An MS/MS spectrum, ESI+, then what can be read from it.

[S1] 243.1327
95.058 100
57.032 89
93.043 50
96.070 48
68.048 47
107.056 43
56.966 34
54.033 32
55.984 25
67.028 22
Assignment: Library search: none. No formula scored well. By mass alone: 67.028 C3H3N2+, 54.033 C3H4N+. Eluted at 20 s.

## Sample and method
Organism: Antarctic bacteria
MS platform: Agilent QTOF
Medium: CGA
Treatment: lipopolysaccharide (LPS)
Title: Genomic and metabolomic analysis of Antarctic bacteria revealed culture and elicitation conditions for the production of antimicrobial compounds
Tags: Metabolome, Antarctic, Bacteria
MassIVE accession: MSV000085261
